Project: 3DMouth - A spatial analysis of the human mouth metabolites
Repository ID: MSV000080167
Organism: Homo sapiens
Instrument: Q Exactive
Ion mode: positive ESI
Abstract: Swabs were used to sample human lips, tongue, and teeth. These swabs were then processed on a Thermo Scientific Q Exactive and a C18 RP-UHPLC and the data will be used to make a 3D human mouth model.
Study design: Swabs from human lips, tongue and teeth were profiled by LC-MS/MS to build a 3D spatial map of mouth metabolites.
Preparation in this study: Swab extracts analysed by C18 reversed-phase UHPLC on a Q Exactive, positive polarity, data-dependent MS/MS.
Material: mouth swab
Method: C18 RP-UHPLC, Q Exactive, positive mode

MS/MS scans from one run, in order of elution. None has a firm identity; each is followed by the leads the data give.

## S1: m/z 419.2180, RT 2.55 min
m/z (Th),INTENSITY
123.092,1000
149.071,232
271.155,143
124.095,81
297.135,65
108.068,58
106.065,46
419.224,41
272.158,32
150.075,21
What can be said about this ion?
[M+H]+ of C23H26N6O2; a weak lead is Cc1ccc(NC(=O)NC(C)c2ccccn2)cc1NC(=O)NC(C)c1ccccn1 or something close to it. Likely class: Benzene and substituted derivatives. Confidence 0.51.
Annotated peaks: 106.065 C7H8N+ | 123.092 C7H11N2+ | 149.071 C8H9N2O+ | 271.155 C15H19N4O+ | 297.135 C16H17N4O2+ | 419.224 C23H27N6O2+ (precursor)

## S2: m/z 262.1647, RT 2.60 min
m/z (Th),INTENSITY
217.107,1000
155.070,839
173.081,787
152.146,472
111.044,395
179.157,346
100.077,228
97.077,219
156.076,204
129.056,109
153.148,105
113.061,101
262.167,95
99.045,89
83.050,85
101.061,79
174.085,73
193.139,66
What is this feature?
Best ion formula, uncertain: C12H24NO5+. This scan alone may not settle the call. Confidence 0.86.
Annotated peaks: 83.050 C5H7O+ | 99.045 C5H7O2+ | 101.061 C5H9O2+ | 111.044 C6H7O2+ | 113.061 C6H9O2+ | 129.056 C6H9O3+ | 152.146 C10H18N+ | 217.107 C10H17O5+ | 262.167 C12H24NO5+ (precursor)

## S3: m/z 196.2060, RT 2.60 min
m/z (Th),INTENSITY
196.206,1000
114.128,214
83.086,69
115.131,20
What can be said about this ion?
Likely N,N-Dicyclohexylmethylamine, CN(C1CCCCC1)C1CCCCC1 (C13H25N, [M+H]+). Confidence 0.88.
Annotated peaks: 83.086 C6H11+ (piece *C1CCCCC1) | 114.128 C7H16N+ (piece *N(C)C1CCCCC1) | 196.206 C13H26N+ (precursor)
Possible structures for C13H25N [M+H]+ (probability): N,N-Dicyclohexylmethylamine, CN(C1CCCCC1)C1CCCCC1, p=0.88 | N-hept-6-enylcyclohexanamine, C=CCCCCCNC1CCCCC1, p=0.05 | none of these, p=0.07

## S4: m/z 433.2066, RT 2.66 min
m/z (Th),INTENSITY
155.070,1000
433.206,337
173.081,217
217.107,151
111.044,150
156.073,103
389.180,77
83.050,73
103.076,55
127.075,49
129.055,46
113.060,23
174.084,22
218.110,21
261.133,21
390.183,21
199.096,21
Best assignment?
[M+H]+ of C20H32O10; best candidate, uncertain: 1,4,7,14,17,20-hexaoxacyclohexacosane-8,13,21,26-tetrone, O=C1CCCCC(=O)OCCOCCOC(=O)CCCCC(=O)OCCOCCO1. Likely class: Carboxylic acids and derivatives. Confidence 0.67.
Annotated peaks: 83.050 C5H7O+ | 103.076 C5H11O2+ | 111.044 C6H7O2+ | 127.075 C7H11O2+ | 129.055 C6H9O3+ | 217.107 C10H17O5+ | 389.180 C18H29O9+ | 433.206 C20H33O10+ (precursor)
Possible structures for C20H32O10 [M+H]+ (probability): 1,4,7,14,17,20-hexaoxacyclohexacosane-8,13,21,26-tetrone, O=C1CCCCC(=O)OCCOCCOC(=O)CCCCC(=O)OCCOCCO1, p=0.67 | none of these, p=0.33

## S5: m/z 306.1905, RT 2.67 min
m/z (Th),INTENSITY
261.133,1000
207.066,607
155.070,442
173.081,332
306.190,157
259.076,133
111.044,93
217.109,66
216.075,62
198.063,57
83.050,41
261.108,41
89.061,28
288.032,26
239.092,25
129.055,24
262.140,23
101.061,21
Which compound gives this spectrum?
Best ion formula, uncertain: C15H24N5O2+. Another ion of the same compound would help confirm this. Confidence 0.58.
Annotated peaks: 83.050 C5H7O+ | 111.044 C6H7O2+ | 217.109 C11H13N4O+ | 261.133 C13H17N4O2+ | 306.190 C15H24N5O2+ (precursor)

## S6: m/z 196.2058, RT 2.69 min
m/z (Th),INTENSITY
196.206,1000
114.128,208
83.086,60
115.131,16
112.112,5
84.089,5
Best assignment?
Likely N,N-Dicyclohexylmethylamine, CN(C1CCCCC1)C1CCCCC1 (C13H25N, [M+H]+). Likely class: Organonitrogen compounds. Confidence 0.88.
Annotated peaks: 83.086 C6H11+ (piece *C1CCCCC1) | 114.128 C7H16N+ (piece *N(C)C1CCCCC1) | 196.206 C13H26N+ (precursor)
Possible structures for C13H25N [M+H]+ (probability): N,N-Dicyclohexylmethylamine, CN(C1CCCCC1)C1CCCCC1, p=0.88 | N-hept-6-enylcyclohexanamine, C=CCCCCCNC1CCCCC1, p=0.05 | none of these, p=0.07

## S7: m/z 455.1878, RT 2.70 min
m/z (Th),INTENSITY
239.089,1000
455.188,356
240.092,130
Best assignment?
Best ion formula, uncertain: C20H32NaO10+. Another ion of the same compound would help confirm this. Confidence 0.73.

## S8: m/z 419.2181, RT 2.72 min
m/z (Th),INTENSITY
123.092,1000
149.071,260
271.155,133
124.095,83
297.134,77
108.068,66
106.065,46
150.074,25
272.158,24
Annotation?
[M+H]+ of C23H26N6O2; a weak lead is Cc1ccc(NC(=O)NC(C)c2ccccn2)cc1NC(=O)NC(C)c1ccccn1 or something close to it. Confidence 0.51.
Annotated peaks: 106.065 C7H8N+ | 123.092 C7H11N2+ | 149.071 C8H9N2O+ | 271.155 C15H19N4O+ | 297.134 C16H17N4O2+

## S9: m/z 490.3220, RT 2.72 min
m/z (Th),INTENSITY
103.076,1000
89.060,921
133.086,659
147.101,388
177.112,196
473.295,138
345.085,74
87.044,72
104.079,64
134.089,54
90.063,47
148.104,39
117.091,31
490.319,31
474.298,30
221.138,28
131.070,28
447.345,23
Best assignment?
Likely COCCOCCOCCOCCOCCOCCOCCOCCOCCOCCO (C21H44O11, [M+NH4]+). Likely class: Organooxygen compounds. Confidence 0.75.
Annotated peaks: 87.044 C4H7O2+ | 89.060 C4H9O2+ | 103.076 C5H11O2+ (piece *CCOCCOC) | 147.101 C7H15O3+ (piece *CCOCCOCCOC) | 177.112 C8H17O4+ | 473.295 C21H45O11+ | 490.319 C21H48NO11+ (precursor)
Possible structures for C21H44O11 [M+NH4]+ (probability): COCCOCCOCCOCCOCCOCCOCCOCCOCCOCCO, p=0.75 | none of these, p=0.25

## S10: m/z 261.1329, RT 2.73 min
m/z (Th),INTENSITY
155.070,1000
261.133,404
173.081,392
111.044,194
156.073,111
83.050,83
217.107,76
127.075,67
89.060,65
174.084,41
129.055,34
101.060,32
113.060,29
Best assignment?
Probably not a sample metabolite as such: magnesium adduct ion, MgC12H19N3O2+. Confidence 0.65.

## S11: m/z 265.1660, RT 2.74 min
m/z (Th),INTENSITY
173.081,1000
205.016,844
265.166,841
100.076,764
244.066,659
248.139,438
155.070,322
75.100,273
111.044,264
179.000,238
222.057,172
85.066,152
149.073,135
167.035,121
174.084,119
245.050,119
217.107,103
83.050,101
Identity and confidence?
Ion C13H21N4O2+, likely [M+H]+ of C13H20N4O2; structure open. Much of the strong signal is not assigned to this ion.

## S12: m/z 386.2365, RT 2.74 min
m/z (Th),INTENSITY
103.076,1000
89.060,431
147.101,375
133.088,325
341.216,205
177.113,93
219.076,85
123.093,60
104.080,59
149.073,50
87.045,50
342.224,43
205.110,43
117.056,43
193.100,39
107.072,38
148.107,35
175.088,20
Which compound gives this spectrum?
Ion C16H36NO9+, likely [M+NH4]+ of C16H32O9; structure open. Likely class: Carboxylic acids and derivatives. Confidence 0.89.
Annotated peaks: 87.045 C4H7O2+ | 89.060 C4H9O2+ | 103.076 C5H11O2+ | 117.056 C5H9O3+ | 147.101 C7H15O3+ | 177.113 C8H17O4+ | 205.110 C9H17O5+ | 341.216 C15H33O8+
Possible structures for C16H32O9 [M+NH4]+ (probability): COCCOCCOCCOCCOCCOCCOCCOC=O, p=0.49 | COCCOCCOCCOCCOCCOCCOCCC(=O)O, p=0.17 | none of these, p=0.34

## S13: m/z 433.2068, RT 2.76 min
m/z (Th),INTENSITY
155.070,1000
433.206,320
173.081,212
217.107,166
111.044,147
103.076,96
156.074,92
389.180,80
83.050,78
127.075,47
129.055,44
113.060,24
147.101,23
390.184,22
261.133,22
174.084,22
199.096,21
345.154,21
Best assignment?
[M+H]+ of C20H32O10; best candidate, uncertain: 1,4,7,14,17,20-hexaoxacyclohexacosane-8,13,21,26-tetrone, O=C1CCCCC(=O)OCCOCCOC(=O)CCCCC(=O)OCCOCCO1. Likely class: Carboxylic acids and derivatives. Confidence 0.67.
Annotated peaks: 83.050 C5H7O+ | 103.076 C5H11O2+ | 111.044 C6H7O2+ | 127.075 C7H11O2+ | 129.055 C6H9O3+ | 217.107 C10H17O5+ | 389.180 C18H29O9+ | 433.206 C20H33O10+ (precursor)
Possible structures for C20H32O10 [M+H]+ (probability): 1,4,7,14,17,20-hexaoxacyclohexacosane-8,13,21,26-tetrone, O=C1CCCCC(=O)OCCOCCOC(=O)CCCCC(=O)OCCOCCO1, p=0.67 | none of these, p=0.33

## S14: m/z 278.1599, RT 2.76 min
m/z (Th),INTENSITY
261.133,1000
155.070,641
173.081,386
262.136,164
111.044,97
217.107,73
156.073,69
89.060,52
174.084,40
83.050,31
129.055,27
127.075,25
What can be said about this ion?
[M+NH4]+ of C12H20O6; best candidate, uncertain: 1,4,7,10-tetraoxacyclohexadecane-11,16-dione, O=C1CCCCC(=O)OCCOCCOCCO1. Confidence 0.61.
Annotated peaks: 89.060 C4H9O2+ | 111.044 C6H7O2+ | 217.107 C10H17O5+ | 261.133 C12H21O6+
Possible structures for C12H20O6 [M+NH4]+ (probability): 1,4,7,10-tetraoxacyclohexadecane-11,16-dione, O=C1CCCCC(=O)OCCOCCOCCO1, p=0.61 | none of these, p=0.39

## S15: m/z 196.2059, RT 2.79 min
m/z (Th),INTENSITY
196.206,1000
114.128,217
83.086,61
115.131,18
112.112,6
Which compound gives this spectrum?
Likely N,N-Dicyclohexylmethylamine, CN(C1CCCCC1)C1CCCCC1 (C13H25N, [M+H]+). Likely class: Organonitrogen compounds. Confidence 0.88.
Annotated peaks: 83.086 C6H11+ (piece *C1CCCCC1) | 114.128 C7H16N+ (piece *N(C)C1CCCCC1) | 196.206 C13H26N+ (precursor)
Possible structures for C13H25N [M+H]+ (probability): N,N-Dicyclohexylmethylamine, CN(C1CCCCC1)C1CCCCC1, p=0.88 | N-hept-6-enylcyclohexanamine, C=CCCCCCNC1CCCCC1, p=0.05 | none of these, p=0.07

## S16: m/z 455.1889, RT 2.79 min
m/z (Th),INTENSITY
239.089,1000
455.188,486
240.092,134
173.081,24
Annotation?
Best ion formula, uncertain: C20H32NaO10+. Another ion of the same compound would help confirm this. Confidence 0.72.

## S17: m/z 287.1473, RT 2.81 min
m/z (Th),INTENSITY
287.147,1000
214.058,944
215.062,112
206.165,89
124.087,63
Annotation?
Best ion formula, uncertain: C13H20N4NaO2+. Another ion of the same compound would help confirm this. Confidence 0.71.
Annotated peaks: 206.165 C12H20N3+ | 214.058 C9H9N3NaO2+ | 287.147 C13H20N4NaO2+ (precursor)

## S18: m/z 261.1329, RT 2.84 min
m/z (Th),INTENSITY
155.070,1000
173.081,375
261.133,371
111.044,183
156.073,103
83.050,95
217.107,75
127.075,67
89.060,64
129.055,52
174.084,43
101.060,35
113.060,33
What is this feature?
Probably not a sample metabolite as such: magnesium adduct ion, MgC12H19N3O2+. Confidence 0.65.

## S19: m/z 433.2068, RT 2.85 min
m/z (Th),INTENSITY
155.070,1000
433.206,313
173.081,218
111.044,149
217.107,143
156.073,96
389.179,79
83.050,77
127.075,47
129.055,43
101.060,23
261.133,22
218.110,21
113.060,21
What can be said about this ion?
[M+H]+ of C20H32O10; best candidate, uncertain: 1,4,7,14,17,20-hexaoxacyclohexacosane-8,13,21,26-tetrone, O=C1CCCCC(=O)OCCOCCOC(=O)CCCCC(=O)OCCOCCO1. Likely class: Carboxylic acids and derivatives. Confidence 0.67.
Annotated peaks: 83.050 C5H7O+ | 111.044 C6H7O2+ | 127.075 C7H11O2+ | 129.055 C6H9O3+ | 217.107 C10H17O5+ | 389.179 C18H29O9+ | 433.206 C20H33O10+ (precursor)
Possible structures for C20H32O10 [M+H]+ (probability): 1,4,7,14,17,20-hexaoxacyclohexacosane-8,13,21,26-tetrone, O=C1CCCCC(=O)OCCOCCOC(=O)CCCCC(=O)OCCOCCO1, p=0.67 | none of these, p=0.33

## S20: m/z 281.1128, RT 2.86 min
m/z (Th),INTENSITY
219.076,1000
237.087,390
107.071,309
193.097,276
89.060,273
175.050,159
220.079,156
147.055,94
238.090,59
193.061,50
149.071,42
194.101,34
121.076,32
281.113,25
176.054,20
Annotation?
Formula candidates: C13H17N2O5+ (79% of fragment height). The first would be C13H16N2O5 as [M+H]+. If C13H17N2O5+: main product ions: 237.087 C11H13N2O4+, 219.076 C11H11N2O3+, 193.097 C10H13N2O2+, 193.061 C9H9N2O3+, 175.050 C9H7N2O2+, 149.071 C8H9N2O+, 147.055 C8H7N2O+, 107.071 C4H11O3+, 89.060 C4H9O2+. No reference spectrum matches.

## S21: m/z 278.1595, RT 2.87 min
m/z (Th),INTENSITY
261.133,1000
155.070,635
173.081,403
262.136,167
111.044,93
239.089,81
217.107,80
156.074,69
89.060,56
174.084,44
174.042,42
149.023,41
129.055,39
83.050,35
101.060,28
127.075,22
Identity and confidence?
[M+NH4]+ of C12H20O6; best candidate, uncertain: 1,4,7,10-tetraoxacyclohexadecane-11,16-dione, O=C1CCCCC(=O)OCCOCCOCCO1. Confidence 0.61.
Annotated peaks: 89.060 C4H9O2+ | 111.044 C6H7O2+ | 149.023 C8H5O3+ | 217.107 C10H17O5+ | 261.133 C12H21O6+
Possible structures for C12H20O6 [M+NH4]+ (probability): 1,4,7,10-tetraoxacyclohexadecane-11,16-dione, O=C1CCCCC(=O)OCCOCCOCCO1, p=0.61 | none of these, p=0.39

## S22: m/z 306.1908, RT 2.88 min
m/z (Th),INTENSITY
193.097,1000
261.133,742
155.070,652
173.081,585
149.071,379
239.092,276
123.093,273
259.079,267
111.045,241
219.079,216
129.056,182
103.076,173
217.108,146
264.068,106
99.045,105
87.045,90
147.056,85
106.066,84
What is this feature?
Best ion formula, uncertain: C14H28NO6+. This scan alone may not settle the call. Confidence 0.73.
Annotated peaks: 87.045 C4H7O2+ | 99.045 C5H7O2+ | 103.076 C5H11O2+ | 111.045 C6H7O2+ | 129.056 C6H9O3+ | 217.108 C10H17O5+ | 261.133 C12H21O6+

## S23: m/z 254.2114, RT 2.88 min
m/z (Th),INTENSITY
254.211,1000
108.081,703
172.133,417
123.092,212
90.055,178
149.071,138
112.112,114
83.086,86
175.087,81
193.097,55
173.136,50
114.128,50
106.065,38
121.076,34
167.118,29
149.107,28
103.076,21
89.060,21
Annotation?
The ion is C15H28NO2+. This scan alone may not settle the call. Confidence 0.90.
Annotated peaks: 83.086 C6H11+ | 90.055 C3H8NO2+ | 106.065 C7H8N+ | 108.081 C7H10N+ | 112.112 C7H14N+ | 114.128 C7H16N+ | 172.133 C9H18NO2+ | 254.211 C15H28NO2+ (precursor)

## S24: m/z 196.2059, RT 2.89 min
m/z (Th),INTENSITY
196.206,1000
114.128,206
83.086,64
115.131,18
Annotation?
Likely N,N-Dicyclohexylmethylamine, CN(C1CCCCC1)C1CCCCC1 (C13H25N, [M+H]+). Likely class: Organonitrogen compounds. Confidence 0.88.
Annotated peaks: 83.086 C6H11+ (piece *C1CCCCC1) | 114.128 C7H16N+ (piece *N(C)C1CCCCC1) | 196.206 C13H26N+ (precursor)
Possible structures for C13H25N [M+H]+ (probability): N,N-Dicyclohexylmethylamine, CN(C1CCCCC1)C1CCCCC1, p=0.88 | N-hept-6-enylcyclohexanamine, C=CCCCCCNC1CCCCC1, p=0.05 | none of these, p=0.07

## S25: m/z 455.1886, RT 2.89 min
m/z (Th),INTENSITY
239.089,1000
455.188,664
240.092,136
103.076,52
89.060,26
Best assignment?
Best ion formula, uncertain: C20H32NaO10+. Another ion of the same compound would help confirm this. Confidence 0.68.
Annotated peaks: 103.076 C5H11O2+ | 455.188 C20H32NaO10+ (precursor)
